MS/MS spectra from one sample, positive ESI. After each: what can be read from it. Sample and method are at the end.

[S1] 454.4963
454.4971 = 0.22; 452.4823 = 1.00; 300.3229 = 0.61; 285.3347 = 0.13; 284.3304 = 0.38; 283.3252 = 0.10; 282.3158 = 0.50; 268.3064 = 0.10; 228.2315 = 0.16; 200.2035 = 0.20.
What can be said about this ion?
Ion formula C30H64NO+; adduct and structure open. A better scan would help confirm this. Elutes at 636 s.

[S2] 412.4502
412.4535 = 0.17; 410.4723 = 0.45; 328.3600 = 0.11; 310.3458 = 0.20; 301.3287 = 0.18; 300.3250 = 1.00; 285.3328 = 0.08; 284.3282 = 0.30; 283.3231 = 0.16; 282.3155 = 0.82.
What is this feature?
C27H58NO+; most likely C27H58NO as [M]+. No structure assigned. Class: Organonitrogen compounds. A better scan would help confirm this. Elutes at 608 s.
Peak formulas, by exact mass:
- 412.4535 precursor
- 310.3458 C21H44N+
- 300.3250 C19H42NO+
- 282.3155 C19H40N+

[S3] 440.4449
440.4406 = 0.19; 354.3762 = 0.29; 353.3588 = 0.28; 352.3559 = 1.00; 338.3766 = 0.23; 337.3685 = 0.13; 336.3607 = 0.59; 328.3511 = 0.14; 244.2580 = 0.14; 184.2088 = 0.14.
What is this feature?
Best ion formula, uncertain: C28H58NO2+. A better scan would help confirm this. Elutes at 609 s.

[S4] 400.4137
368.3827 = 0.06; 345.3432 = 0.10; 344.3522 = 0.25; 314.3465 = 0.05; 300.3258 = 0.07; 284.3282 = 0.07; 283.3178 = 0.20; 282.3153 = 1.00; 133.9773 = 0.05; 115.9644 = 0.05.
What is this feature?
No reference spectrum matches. Tentative formulas, best first: C25H54NO2+ (score 0.45, explains 38%). Losses from the precursor: C4H8 to 344.3522. Elutes at 623 s.

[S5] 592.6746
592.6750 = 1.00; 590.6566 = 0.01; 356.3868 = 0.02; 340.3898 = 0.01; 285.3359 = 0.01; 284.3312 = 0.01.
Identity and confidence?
Best ion formula, uncertain: C41H86N+. Elutes at 628 s.

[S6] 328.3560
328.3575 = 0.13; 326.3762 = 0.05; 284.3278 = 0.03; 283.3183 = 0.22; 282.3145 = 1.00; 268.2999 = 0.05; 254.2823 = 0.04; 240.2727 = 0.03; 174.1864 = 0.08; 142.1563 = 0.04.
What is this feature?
C21H46NO+; most likely C21H45NO as [M+H]+. No structure assigned. A better scan would help confirm this. Elutes at 603 s.
Peak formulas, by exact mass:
- 328.3575 precursor
- 282.3145 C19H40N+
- 268.2999 C18H38N+
- 174.1864 C10H24NO+

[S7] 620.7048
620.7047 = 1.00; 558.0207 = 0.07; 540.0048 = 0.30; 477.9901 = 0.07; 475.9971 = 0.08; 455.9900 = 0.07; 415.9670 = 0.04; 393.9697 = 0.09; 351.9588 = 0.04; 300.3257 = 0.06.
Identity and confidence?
Likely inorganic or metal-containing ion. Elutes at 630 s.

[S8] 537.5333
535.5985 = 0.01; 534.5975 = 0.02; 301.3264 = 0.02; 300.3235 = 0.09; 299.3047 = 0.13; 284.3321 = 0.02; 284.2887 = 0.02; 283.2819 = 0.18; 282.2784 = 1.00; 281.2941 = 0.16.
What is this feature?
Tentatively N-[2-(hexadecanoylamino)ethyl]hexadecanamide, CCCCCCCCCCCCCCCC(=O)NCCNC(=O)CCCCCCCCCCCCCCC or a related isomer (C34H68N2O2, [M+H]+). Class: Fatty Acyls. Elutes at 625 s.
Peak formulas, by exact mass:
- 299.3047 C18H39N2O+
- 282.2784 C18H36NO+
- 281.2941 C18H37N2+
Candidates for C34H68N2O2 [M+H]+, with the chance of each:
- N-[2-(hexadecanoylamino)ethyl]hexadecanamide, CCCCCCCCCCCCCCCC(=O)NCCNC(=O)CCCCCCCCCCCCCCC: 67%
- other: 33%

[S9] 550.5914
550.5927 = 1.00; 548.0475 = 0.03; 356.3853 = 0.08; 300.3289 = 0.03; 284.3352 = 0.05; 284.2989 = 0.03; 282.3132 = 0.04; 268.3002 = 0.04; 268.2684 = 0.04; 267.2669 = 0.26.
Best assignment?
Best ion formula, uncertain: C37H76NO+. Elutes at 624 s.

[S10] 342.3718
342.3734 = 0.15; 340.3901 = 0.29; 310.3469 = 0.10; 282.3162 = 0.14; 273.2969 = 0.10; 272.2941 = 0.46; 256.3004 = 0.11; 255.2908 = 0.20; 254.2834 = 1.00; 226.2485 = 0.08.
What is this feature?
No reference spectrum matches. Tentative formulas, best first: C22H48NO+ (score 0.53, explains 45%). If right, neutral C22H47NO, [M+H]+. Assuming C22H48NO+: peaks explained: 310.3469 C21H44N+, 282.3162 C19H40N+, 272.2941 C17H38NO+, 256.3004 C17H38N+, 254.2834 C17H36N+. Elutes at 629 s.

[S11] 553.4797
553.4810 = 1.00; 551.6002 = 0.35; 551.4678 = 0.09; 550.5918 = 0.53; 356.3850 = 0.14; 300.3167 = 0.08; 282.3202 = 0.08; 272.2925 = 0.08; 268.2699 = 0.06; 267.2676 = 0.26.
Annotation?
Best ion formula, uncertain: C32H66NaO5+. Another ion of the same compound would help confirm this. Elutes at 581 s.

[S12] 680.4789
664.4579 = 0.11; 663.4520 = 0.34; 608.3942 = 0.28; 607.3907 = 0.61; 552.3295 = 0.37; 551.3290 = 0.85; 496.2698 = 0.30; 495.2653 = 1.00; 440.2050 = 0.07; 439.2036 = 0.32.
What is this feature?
Likely Tris(2,4-di-tert-butylphenyl)phosphate, CC(C)(C)c1ccc(OP(=O)(Oc2ccc(C(C)(C)C)cc2C(C)(C)C)Oc2ccc(C(C)(C)C)cc2C(C)(C)C)c(C(C)(C)C)c1 (C42H63O4P, [M+NH4]+). Class: Organic phosphoric acids and derivatives. Elutes at 617 s.
Peak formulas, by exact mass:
- 663.4520 C42H64O4P+
- 607.3907 C38H56O4P+
- 551.3290 C34H48O4P+
- 495.2653 C30H40O4P+
- 439.2036 C26H32O4P+
Candidates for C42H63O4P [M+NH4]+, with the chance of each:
- Tris(2,4-di-tert-butylphenyl)phosphate, CC(C)(C)c1ccc(OP(=O)(Oc2ccc(C(C)(C)C)cc2C(C)(C)C)Oc2ccc(C(C)(C)C)cc2C(C)(C)C)c(C(C)(C)C)c1: 80%
- other: 20%

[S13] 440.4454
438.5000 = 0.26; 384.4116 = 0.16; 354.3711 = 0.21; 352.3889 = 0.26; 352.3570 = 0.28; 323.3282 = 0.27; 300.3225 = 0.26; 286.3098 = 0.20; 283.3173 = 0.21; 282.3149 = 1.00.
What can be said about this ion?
Best ion formula, uncertain: C28H58NO2+. A better scan would help confirm this. Elutes at 632 s.

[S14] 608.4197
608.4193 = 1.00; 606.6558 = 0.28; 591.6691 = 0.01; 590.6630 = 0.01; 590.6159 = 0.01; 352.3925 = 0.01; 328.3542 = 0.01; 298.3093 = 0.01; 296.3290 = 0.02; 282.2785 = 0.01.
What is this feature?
Best ion formula, uncertain: C36H60NNaO3P+. Another ion of the same compound would help confirm this. Elutes at 583 s.

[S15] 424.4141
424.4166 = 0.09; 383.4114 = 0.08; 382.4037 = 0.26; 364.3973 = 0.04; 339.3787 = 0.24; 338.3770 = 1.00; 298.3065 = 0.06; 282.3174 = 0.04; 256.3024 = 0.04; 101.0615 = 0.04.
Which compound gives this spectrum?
Best ion formula, uncertain: C27H54NO2+. A better scan would help confirm this. Elutes at 620 s.
Peak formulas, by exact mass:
- 424.4166 precursor
- 382.4037 C25H52NO+
- 338.3770 C23H48N+

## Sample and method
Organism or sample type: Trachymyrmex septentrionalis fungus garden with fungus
Acquired on: maXis
Material: fungus garden
Strain: JKS1884
Method: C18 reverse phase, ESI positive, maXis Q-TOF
Extract: dichloromethane-methanol 2:1
Data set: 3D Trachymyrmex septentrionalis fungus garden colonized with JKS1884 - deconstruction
